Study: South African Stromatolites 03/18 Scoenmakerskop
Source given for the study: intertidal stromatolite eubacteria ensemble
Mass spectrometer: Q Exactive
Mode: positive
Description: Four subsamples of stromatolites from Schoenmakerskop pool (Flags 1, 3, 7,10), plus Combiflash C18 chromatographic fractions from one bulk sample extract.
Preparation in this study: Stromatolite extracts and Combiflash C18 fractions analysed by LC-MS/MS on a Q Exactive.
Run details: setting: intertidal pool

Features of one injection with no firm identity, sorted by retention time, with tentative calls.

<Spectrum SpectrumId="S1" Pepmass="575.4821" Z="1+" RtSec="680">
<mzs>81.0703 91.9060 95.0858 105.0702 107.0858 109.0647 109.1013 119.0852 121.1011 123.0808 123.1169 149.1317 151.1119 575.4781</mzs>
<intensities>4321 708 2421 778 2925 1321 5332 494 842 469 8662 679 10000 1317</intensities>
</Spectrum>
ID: Candidate ion formulas, none certain: C40H63O2+ (score 0.80, explains 85%). If C40H63O2+: peaks explained: 151.1119 C10H15O+, 149.1317 C11H17+, 123.1169 C9H15+, 123.0808 C8H11O+, 121.1011 C9H13+, 119.0852 C9H11+, 109.1013 C8H13+, 109.0647 C7H9O+, 107.0858 C8H11+, 105.0702 C8H9+, 95.0858 C7H11+, 81.0703 C6H9+.

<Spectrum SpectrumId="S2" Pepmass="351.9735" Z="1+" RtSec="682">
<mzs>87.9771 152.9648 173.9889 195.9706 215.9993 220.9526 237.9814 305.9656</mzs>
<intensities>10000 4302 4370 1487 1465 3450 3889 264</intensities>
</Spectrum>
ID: Reads as inorganic or metal-containing ion. Estimated probability 0.80.

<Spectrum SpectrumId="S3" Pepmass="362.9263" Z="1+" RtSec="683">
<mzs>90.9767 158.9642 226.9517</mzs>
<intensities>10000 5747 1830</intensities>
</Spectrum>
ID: Reads as inorganic or metal-containing ion. Estimated probability 0.80.

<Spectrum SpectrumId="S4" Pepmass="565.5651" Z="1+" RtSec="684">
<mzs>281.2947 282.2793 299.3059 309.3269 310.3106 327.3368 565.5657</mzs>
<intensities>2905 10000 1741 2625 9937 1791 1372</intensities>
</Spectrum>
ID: Likely N-[2-(hexadecanoylamino)ethyl]octadecanamide, CCCCCCCCCCCCCCCCCC(=O)NCCNC(=O)CCCCCCCCCCCCCCC or a close isomer (C36H72N2O2, [M+H]+). Likely class: Fatty Acyls. Estimated probability 0.73.
Peak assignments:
  281.2947 C18H37N2+
  282.2793 C18H36NO+
  299.3059 C18H39N2O+
  309.3269 C20H41N2+
  310.3106 C20H40NO+
  327.3368 C20H43N2O+
  565.5657 C36H73N2O2+ (precursor)
Possible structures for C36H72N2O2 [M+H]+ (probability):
  N-[2-(hexadecanoylamino)ethyl]octadecanamide, CCCCCCCCCCCCCCCCCC(=O)NCCNC(=O)CCCCCCCCCCCCCCC 0.73
  not listed 0.27

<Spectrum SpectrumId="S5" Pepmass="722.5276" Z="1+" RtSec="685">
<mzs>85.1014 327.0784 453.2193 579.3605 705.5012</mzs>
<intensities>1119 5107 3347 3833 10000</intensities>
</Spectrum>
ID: Ion formula probably C45H73NO4P+. Estimated probability 0.51.
Peak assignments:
  85.1014 C6H13+
  327.0784 C18H16O4P+
  453.2193 C27H34O4P+
  579.3605 C36H52O4P+
  705.5012 C45H70O4P+ loss of NH3
Possible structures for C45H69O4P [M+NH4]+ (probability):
  tris(4-nonylphenyl) phosphate, CCCCCCCCCc1ccc(OP(=O)(Oc2ccc(CCCCCCCCC)cc2)Oc2ccc(CCCCCCCCC)cc2)cc1 0.20
  tris(2-nonylphenyl) phosphate, CCCCCCCCCc1ccccc1OP(=O)(Oc1ccccc1CCCCCCCCC)Oc1ccccc1CCCCCCCCC 0.05
  (3-nonylphenyl) bis(4-nonylphenyl) phosphate, CCCCCCCCCc1ccc(OP(=O)(Oc2ccc(CCCCCCCCC)cc2)Oc2cccc(CCCCCCCCC)c2)cc1 0.03
  CC(C)CCCCCCc1ccc(OP(=O)(Oc2ccc(CCCCCCC(C)C)cc2)Oc2ccc(CCCCCCC(C)C)cc2)cc1 (in silico) 0.03
  not listed 0.69

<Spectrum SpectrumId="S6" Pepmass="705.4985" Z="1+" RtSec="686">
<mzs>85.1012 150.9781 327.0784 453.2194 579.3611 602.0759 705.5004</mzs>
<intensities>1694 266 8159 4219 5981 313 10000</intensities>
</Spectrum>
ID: Ion formula probably C45H70O4P+. Estimated probability 0.67.
Peak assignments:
  85.1012 C6H13+
  327.0784 C18H16O4P+
  453.2194 C27H34O4P+
  579.3611 C36H52O4P+
  705.5004 C45H70O4P+ (precursor)
Possible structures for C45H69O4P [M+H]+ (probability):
  tris(2-nonylphenyl) phosphate, CCCCCCCCCc1ccccc1OP(=O)(Oc1ccccc1CCCCCCCCC)Oc1ccccc1CCCCCCCCC 0.09
  tris[2-(7-methyloctyl)phenyl] phosphate, CC(C)CCCCCCc1ccccc1OP(=O)(Oc1ccccc1CCCCCCC(C)C)Oc1ccccc1CCCCCCC(C)C 0.07
  tris(4-nonylphenyl) phosphate, CCCCCCCCCc1ccc(OP(=O)(Oc2ccc(CCCCCCCCC)cc2)Oc2ccc(CCCCCCCCC)cc2)cc1 0.07
  CCCCCCC(C)(C)c1ccc(OP(=O)(Oc2ccc(C(C)(C)CCCCCC)cc2)Oc2ccc(C(C)(C)CCCCCC)cc2)cc1 (in silico) 0.04
  not listed 0.73

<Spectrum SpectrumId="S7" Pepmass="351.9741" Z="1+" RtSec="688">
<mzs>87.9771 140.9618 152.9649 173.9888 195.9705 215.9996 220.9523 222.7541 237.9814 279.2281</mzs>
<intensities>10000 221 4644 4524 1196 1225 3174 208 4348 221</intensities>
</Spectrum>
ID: Reads as inorganic or metal-containing ion. Estimated probability 0.80.

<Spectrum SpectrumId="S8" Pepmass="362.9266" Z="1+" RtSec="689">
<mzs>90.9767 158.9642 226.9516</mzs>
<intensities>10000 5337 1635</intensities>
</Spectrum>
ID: Likely salt cluster ion: C5H5O10Na6+. Estimated probability 0.94.

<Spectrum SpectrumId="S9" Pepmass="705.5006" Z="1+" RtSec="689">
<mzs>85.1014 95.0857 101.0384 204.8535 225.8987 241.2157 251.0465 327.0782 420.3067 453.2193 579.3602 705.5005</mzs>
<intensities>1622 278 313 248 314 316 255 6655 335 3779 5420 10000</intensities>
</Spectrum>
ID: Ion formula probably C45H70O4P+. Estimated probability 0.67.
Peak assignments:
  85.1014 C6H13+
  95.0857 C7H11+
  101.0384 C8H5+
  327.0782 C18H16O4P+
  453.2193 C27H34O4P+
  579.3602 C36H52O4P+
  705.5005 C45H70O4P+ (precursor)
Possible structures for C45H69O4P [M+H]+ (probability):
  tris(2-nonylphenyl) phosphate, CCCCCCCCCc1ccccc1OP(=O)(Oc1ccccc1CCCCCCCCC)Oc1ccccc1CCCCCCCCC 0.09
  tris[2-(7-methyloctyl)phenyl] phosphate, CC(C)CCCCCCc1ccccc1OP(=O)(Oc1ccccc1CCCCCCC(C)C)Oc1ccccc1CCCCCCC(C)C 0.07
  tris(4-nonylphenyl) phosphate, CCCCCCCCCc1ccc(OP(=O)(Oc2ccc(CCCCCCCCC)cc2)Oc2ccc(CCCCCCCCC)cc2)cc1 0.07
  CCCCCCC(C)(C)c1ccc(OP(=O)(Oc2ccc(C(C)(C)CCCCCC)cc2)Oc2ccc(C(C)(C)CCCCCC)cc2)cc1 (in silico) 0.04
  not listed 0.73

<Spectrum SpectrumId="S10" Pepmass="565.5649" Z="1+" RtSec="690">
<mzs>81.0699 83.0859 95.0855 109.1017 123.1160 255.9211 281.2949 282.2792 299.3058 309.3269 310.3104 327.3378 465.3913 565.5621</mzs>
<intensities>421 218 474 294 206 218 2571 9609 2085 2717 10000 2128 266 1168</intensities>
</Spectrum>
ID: Likely N-[2-(hexadecanoylamino)ethyl]octadecanamide, CCCCCCCCCCCCCCCCCC(=O)NCCNC(=O)CCCCCCCCCCCCCCC or a close isomer (C36H72N2O2, [M+H]+). Estimated probability 0.73.
Peak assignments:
  81.0699 C6H9+
  95.0855 C7H11+
  281.2949 C18H37N2+
  282.2792 C18H36NO+
  299.3058 C18H39N2O+
  309.3269 C20H41N2+
  310.3104 C20H40NO+
  327.3378 C20H43N2O+
  565.5621 C36H73N2O2+ (precursor)
Possible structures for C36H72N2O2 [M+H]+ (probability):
  N-[2-(hexadecanoylamino)ethyl]octadecanamide, CCCCCCCCCCCCCCCCCC(=O)NCCNC(=O)CCCCCCCCCCCCCCC 0.73
  not listed 0.27

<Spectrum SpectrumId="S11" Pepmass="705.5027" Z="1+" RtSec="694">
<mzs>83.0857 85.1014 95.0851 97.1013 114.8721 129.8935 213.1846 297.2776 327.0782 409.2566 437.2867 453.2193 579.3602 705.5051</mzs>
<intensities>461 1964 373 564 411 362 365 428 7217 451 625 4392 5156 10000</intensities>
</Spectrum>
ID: Ion formula probably C45H70O4P+. Estimated probability 0.67.
Peak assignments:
  83.0857 C6H11+
  85.1014 C6H13+
  95.0851 C7H11+
  97.1013 C7H13+
  327.0782 C18H16O4P+
  453.2193 C27H34O4P+
  579.3602 C36H52O4P+
  705.5051 C45H70O4P+ (precursor)
Possible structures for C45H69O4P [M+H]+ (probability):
  tris(2-nonylphenyl) phosphate, CCCCCCCCCc1ccccc1OP(=O)(Oc1ccccc1CCCCCCCCC)Oc1ccccc1CCCCCCCCC 0.09
  tris[2-(7-methyloctyl)phenyl] phosphate, CC(C)CCCCCCc1ccccc1OP(=O)(Oc1ccccc1CCCCCCC(C)C)Oc1ccccc1CCCCCCC(C)C 0.07
  tris(4-nonylphenyl) phosphate, CCCCCCCCCc1ccc(OP(=O)(Oc2ccc(CCCCCCCCC)cc2)Oc2ccc(CCCCCCCCC)cc2)cc1 0.07
  CCCCCCC(C)(C)c1ccc(OP(=O)(Oc2ccc(C(C)(C)CCCCCC)cc2)Oc2ccc(C(C)(C)CCCCCC)cc2)cc1 (in silico) 0.04
  not listed 0.73

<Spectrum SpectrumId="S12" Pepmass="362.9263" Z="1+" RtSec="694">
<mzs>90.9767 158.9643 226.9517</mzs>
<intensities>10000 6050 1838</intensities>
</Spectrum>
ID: Reads as inorganic or metal-containing ion. Estimated probability 0.80.

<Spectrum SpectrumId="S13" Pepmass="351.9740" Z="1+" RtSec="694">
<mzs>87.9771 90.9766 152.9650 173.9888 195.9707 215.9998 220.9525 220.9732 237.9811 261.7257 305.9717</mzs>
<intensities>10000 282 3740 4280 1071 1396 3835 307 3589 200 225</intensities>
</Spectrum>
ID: Reads as inorganic or metal-containing ion. Estimated probability 0.80.

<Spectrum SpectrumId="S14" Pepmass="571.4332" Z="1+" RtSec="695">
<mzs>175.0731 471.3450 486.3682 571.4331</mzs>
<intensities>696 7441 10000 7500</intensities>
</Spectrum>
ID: Ion formula probably C34H60NaO5+. This ion alone may not settle the call. Estimated probability 0.70.
Peak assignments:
  175.0731 C9H12NaO2+
  471.3450 C28H48NaO4+
  571.4331 C34H60NaO5+ (precursor)

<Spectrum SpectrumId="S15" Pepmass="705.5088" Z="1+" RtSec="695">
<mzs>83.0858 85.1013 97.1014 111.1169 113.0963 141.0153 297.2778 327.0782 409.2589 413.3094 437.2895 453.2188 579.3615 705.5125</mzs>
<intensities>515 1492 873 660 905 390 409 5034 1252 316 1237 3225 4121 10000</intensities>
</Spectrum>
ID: Small ions: 113.0963 C7H13O+, 111.1169 C8H15+, 97.1014 C7H13+, 85.1013 C6H13+, 83.0858 C6H11+.

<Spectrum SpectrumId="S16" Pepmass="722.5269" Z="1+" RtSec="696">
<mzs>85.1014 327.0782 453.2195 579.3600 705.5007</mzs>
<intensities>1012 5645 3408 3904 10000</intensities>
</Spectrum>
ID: Ion formula probably C45H73NO4P+. Estimated probability 0.51.
Peak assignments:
  85.1014 C6H13+
  327.0782 C18H16O4P+
  453.2195 C27H34O4P+
  579.3600 C36H52O4P+
  705.5007 C45H70O4P+ loss of NH3
Possible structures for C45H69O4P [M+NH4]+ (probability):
  tris(4-nonylphenyl) phosphate, CCCCCCCCCc1ccc(OP(=O)(Oc2ccc(CCCCCCCCC)cc2)Oc2ccc(CCCCCCCCC)cc2)cc1 0.20
  tris(2-nonylphenyl) phosphate, CCCCCCCCCc1ccccc1OP(=O)(Oc1ccccc1CCCCCCCCC)Oc1ccccc1CCCCCCCCC 0.05
  (3-nonylphenyl) bis(4-nonylphenyl) phosphate, CCCCCCCCCc1ccc(OP(=O)(Oc2ccc(CCCCCCCCC)cc2)Oc2cccc(CCCCCCCCC)c2)cc1 0.03
  CC(C)CCCCCCc1ccc(OP(=O)(Oc2ccc(CCCCCCC(C)C)cc2)Oc2ccc(CCCCCCC(C)C)cc2)cc1 (in silico) 0.03
  not listed 0.69

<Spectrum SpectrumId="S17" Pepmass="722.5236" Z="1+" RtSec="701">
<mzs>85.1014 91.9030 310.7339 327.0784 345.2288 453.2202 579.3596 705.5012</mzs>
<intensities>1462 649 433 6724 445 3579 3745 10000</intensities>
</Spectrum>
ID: Ion formula probably C45H73NO4P+. Estimated probability 0.51.
Peak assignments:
  85.1014 C6H13+
  327.0784 C18H16O4P+
  453.2202 C27H34O4P+
  579.3596 C36H52O4P+
  705.5012 C45H70O4P+ loss of NH3
Possible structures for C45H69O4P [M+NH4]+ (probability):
  tris(4-nonylphenyl) phosphate, CCCCCCCCCc1ccc(OP(=O)(Oc2ccc(CCCCCCCCC)cc2)Oc2ccc(CCCCCCCCC)cc2)cc1 0.20
  tris(2-nonylphenyl) phosphate, CCCCCCCCCc1ccccc1OP(=O)(Oc1ccccc1CCCCCCCCC)Oc1ccccc1CCCCCCCCC 0.05
  (3-nonylphenyl) bis(4-nonylphenyl) phosphate, CCCCCCCCCc1ccc(OP(=O)(Oc2ccc(CCCCCCCCC)cc2)Oc2cccc(CCCCCCCCC)c2)cc1 0.03
  CC(C)CCCCCCc1ccc(OP(=O)(Oc2ccc(CCCCCCC(C)C)cc2)Oc2ccc(CCCCCCC(C)C)cc2)cc1 (in silico) 0.03
  not listed 0.69

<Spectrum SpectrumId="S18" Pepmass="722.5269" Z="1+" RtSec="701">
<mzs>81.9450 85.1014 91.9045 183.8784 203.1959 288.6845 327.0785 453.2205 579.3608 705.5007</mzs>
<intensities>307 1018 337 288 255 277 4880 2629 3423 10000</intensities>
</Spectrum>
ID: Ion formula probably C45H73NO4P+. Estimated probability 0.51.
Peak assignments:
  85.1014 C6H13+
  327.0785 C18H16O4P+
  453.2205 C27H34O4P+
  579.3608 C36H52O4P+
  705.5007 C45H70O4P+ loss of NH3
Possible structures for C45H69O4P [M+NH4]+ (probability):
  tris(4-nonylphenyl) phosphate, CCCCCCCCCc1ccc(OP(=O)(Oc2ccc(CCCCCCCCC)cc2)Oc2ccc(CCCCCCCCC)cc2)cc1 0.20
  tris(2-nonylphenyl) phosphate, CCCCCCCCCc1ccccc1OP(=O)(Oc1ccccc1CCCCCCCCC)Oc1ccccc1CCCCCCCCC 0.05
  (3-nonylphenyl) bis(4-nonylphenyl) phosphate, CCCCCCCCCc1ccc(OP(=O)(Oc2ccc(CCCCCCCCC)cc2)Oc2cccc(CCCCCCCCC)c2)cc1 0.03
  CC(C)CCCCCCc1ccc(OP(=O)(Oc2ccc(CCCCCCC(C)C)cc2)Oc2ccc(CCCCCCC(C)C)cc2)cc1 (in silico) 0.03
  not listed 0.69

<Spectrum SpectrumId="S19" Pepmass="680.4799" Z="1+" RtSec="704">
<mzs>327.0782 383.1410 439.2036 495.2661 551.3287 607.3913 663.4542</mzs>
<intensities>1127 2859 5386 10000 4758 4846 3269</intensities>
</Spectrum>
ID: Likely Tris(2,4-di-tert-butylphenyl)phosphate, CC(C)(C)c1ccc(OP(=O)(Oc2ccc(C(C)(C)C)cc2C(C)(C)C)Oc2ccc(C(C)(C)C)cc2C(C)(C)C)c(C(C)(C)C)c1 (C42H63O4P, [M+NH4]+). Estimated probability 0.84.
Peak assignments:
  327.0782 C18H16O4P+
  383.1410 C22H24O4P+
  439.2036 C26H32O4P+
  495.2661 C30H40O4P+
  551.3287 C34H48O4P+
  607.3913 C38H56O4P+ loss of C4H11N
  663.4542 C42H64O4P+ loss of NH3
Possible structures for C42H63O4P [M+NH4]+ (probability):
  Tris(2,4-di-tert-butylphenyl)phosphate, CC(C)(C)c1ccc(OP(=O)(Oc2ccc(C(C)(C)C)cc2C(C)(C)C)Oc2ccc(C(C)(C)C)cc2C(C)(C)C)c(C(C)(C)C)c1 0.84
  not listed 0.16

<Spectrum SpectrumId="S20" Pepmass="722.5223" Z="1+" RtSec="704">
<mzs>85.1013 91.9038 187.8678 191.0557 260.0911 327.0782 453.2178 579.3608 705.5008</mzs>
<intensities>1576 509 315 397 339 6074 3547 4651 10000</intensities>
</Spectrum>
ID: Ion formula probably C45H73NO4P+. Estimated probability 0.51.
Peak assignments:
  85.1013 C6H13+
  327.0782 C18H16O4P+
  453.2178 C27H34O4P+
  579.3608 C36H52O4P+
  705.5008 C45H70O4P+ loss of NH3
Possible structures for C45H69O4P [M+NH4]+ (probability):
  tris(4-nonylphenyl) phosphate, CCCCCCCCCc1ccc(OP(=O)(Oc2ccc(CCCCCCCCC)cc2)Oc2ccc(CCCCCCCCC)cc2)cc1 0.20
  tris(2-nonylphenyl) phosphate, CCCCCCCCCc1ccccc1OP(=O)(Oc1ccccc1CCCCCCCCC)Oc1ccccc1CCCCCCCCC 0.05
  (3-nonylphenyl) bis(4-nonylphenyl) phosphate, CCCCCCCCCc1ccc(OP(=O)(Oc2ccc(CCCCCCCCC)cc2)Oc2cccc(CCCCCCCCC)c2)cc1 0.03
  CC(C)CCCCCCc1ccc(OP(=O)(Oc2ccc(CCCCCCC(C)C)cc2)Oc2ccc(CCCCCCC(C)C)cc2)cc1 (in silico) 0.03
  not listed 0.69

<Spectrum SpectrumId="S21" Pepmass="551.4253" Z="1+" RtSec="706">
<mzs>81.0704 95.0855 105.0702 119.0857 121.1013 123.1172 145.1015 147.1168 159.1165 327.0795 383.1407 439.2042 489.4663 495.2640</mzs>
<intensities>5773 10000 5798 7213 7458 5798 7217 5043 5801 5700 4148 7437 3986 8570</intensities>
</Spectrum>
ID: Ion formula probably C40H55O+. Estimated probability 0.59.
Peak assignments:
  81.0704 C6H9+
  95.0855 C7H11+
  105.0702 C8H9+
  119.0857 C9H11+
  121.1013 C9H13+
  123.1172 C9H15+
  145.1015 C11H13+
  147.1168 C11H15+
  159.1165 C12H15+

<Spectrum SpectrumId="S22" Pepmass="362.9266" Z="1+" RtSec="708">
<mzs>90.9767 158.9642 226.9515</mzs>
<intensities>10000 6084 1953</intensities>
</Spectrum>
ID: Reads as inorganic or metal-containing ion. Estimated probability 0.80.

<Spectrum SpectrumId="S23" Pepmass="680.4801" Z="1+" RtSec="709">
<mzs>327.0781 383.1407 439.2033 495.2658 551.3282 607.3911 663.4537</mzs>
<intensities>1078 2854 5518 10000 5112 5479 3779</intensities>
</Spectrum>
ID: Likely Tris(2,4-di-tert-butylphenyl)phosphate, CC(C)(C)c1ccc(OP(=O)(Oc2ccc(C(C)(C)C)cc2C(C)(C)C)Oc2ccc(C(C)(C)C)cc2C(C)(C)C)c(C(C)(C)C)c1 (C42H63O4P, [M+NH4]+). Estimated probability 0.84.
Peak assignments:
  327.0781 C18H16O4P+
  383.1407 C22H24O4P+
  439.2033 C26H32O4P+
  495.2658 C30H40O4P+
  551.3282 C34H48O4P+
  607.3911 C38H56O4P+ loss of C4H11N
  663.4537 C42H64O4P+ loss of NH3
Possible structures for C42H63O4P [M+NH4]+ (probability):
  Tris(2,4-di-tert-butylphenyl)phosphate, CC(C)(C)c1ccc(OP(=O)(Oc2ccc(C(C)(C)C)cc2C(C)(C)C)Oc2ccc(C(C)(C)C)cc2C(C)(C)C)c(C(C)(C)C)c1 0.84
  not listed 0.16

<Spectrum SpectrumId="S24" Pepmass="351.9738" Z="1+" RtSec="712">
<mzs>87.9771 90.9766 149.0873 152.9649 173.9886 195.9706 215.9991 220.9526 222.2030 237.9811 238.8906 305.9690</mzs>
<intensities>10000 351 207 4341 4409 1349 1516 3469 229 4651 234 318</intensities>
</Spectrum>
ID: Reads as inorganic or metal-containing ion. Estimated probability 0.80.

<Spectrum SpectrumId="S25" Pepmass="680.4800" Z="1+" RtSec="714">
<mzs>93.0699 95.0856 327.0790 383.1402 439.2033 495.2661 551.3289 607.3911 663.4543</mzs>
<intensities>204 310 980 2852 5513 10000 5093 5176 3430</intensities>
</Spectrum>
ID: Likely Tris(2,4-di-tert-butylphenyl)phosphate, CC(C)(C)c1ccc(OP(=O)(Oc2ccc(C(C)(C)C)cc2C(C)(C)C)Oc2ccc(C(C)(C)C)cc2C(C)(C)C)c(C(C)(C)C)c1 (C42H63O4P, [M+NH4]+). Estimated probability 0.84.
Peak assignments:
  383.1402 C22H24O4P+
  439.2033 C26H32O4P+
  495.2661 C30H40O4P+
  551.3289 C34H48O4P+
  607.3911 C38H56O4P+ loss of C4H11N
  663.4543 C42H64O4P+ loss of NH3
Possible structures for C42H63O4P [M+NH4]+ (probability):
  Tris(2,4-di-tert-butylphenyl)phosphate, CC(C)(C)c1ccc(OP(=O)(Oc2ccc(C(C)(C)C)cc2C(C)(C)C)Oc2ccc(C(C)(C)C)cc2C(C)(C)C)c(C(C)(C)C)c1 0.84
  not listed 0.16

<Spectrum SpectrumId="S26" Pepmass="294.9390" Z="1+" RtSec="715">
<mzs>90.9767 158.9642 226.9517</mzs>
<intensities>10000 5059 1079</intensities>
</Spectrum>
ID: Reads as inorganic or metal-containing ion. Estimated probability 0.80.

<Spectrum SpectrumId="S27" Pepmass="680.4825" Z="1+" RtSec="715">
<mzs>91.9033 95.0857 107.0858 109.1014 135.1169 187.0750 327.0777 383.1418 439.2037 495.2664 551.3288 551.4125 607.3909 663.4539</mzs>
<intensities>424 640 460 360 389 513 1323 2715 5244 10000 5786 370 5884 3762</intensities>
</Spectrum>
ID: Likely Tris(2,4-di-tert-butylphenyl)phosphate, CC(C)(C)c1ccc(OP(=O)(Oc2ccc(C(C)(C)C)cc2C(C)(C)C)Oc2ccc(C(C)(C)C)cc2C(C)(C)C)c(C(C)(C)C)c1 (C42H63O4P, [M+NH4]+). Estimated probability 0.83.
Peak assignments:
  95.0857 C7H11+
  107.0858 C8H11+
  327.0777 C18H16O4P+
  383.1418 C22H24O4P+
  439.2037 C26H32O4P+
  495.2664 C30H40O4P+
  551.3288 C34H48O4P+
  607.3909 C38H56O4P+ loss of C4H11N
  663.4539 C42H64O4P+ loss of NH3
Possible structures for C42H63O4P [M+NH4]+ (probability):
  Tris(2,4-di-tert-butylphenyl)phosphate, CC(C)(C)c1ccc(OP(=O)(Oc2ccc(C(C)(C)C)cc2C(C)(C)C)Oc2ccc(C(C)(C)C)cc2C(C)(C)C)c(C(C)(C)C)c1 0.83
  not listed 0.17

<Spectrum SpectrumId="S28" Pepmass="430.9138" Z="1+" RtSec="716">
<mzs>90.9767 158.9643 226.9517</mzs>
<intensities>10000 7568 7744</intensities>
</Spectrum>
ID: Likely salt cluster ion: C6H6O12Na7+. Estimated probability 0.84.

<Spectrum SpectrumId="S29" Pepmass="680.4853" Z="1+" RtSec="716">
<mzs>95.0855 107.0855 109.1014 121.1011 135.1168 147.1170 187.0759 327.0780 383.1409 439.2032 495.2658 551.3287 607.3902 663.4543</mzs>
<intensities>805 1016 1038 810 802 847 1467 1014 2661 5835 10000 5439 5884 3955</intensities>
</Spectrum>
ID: Likely Tris(2,4-di-tert-butylphenyl)phosphate, CC(C)(C)c1ccc(OP(=O)(Oc2ccc(C(C)(C)C)cc2C(C)(C)C)Oc2ccc(C(C)(C)C)cc2C(C)(C)C)c(C(C)(C)C)c1 (C42H63O4P, [M+NH4]+). Estimated probability 0.81.
Peak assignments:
  95.0855 C7H11+
  107.0855 C8H11+
  109.1014 C8H13+
  121.1011 C9H13+
  135.1168 C10H15+
  147.1170 C11H15+
  327.0780 C18H16O4P+
  383.1409 C22H24O4P+
  439.2032 C26H32O4P+
  495.2658 C30H40O4P+
  551.3287 C34H48O4P+
  607.3902 C38H56O4P+ loss of C4H11N
  663.4543 C42H64O4P+ loss of NH3
Possible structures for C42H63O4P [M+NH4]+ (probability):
  Tris(2,4-di-tert-butylphenyl)phosphate, CC(C)(C)c1ccc(OP(=O)(Oc2ccc(C(C)(C)C)cc2C(C)(C)C)Oc2ccc(C(C)(C)C)cc2C(C)(C)C)c(C(C)(C)C)c1 0.81
  not listed 0.19
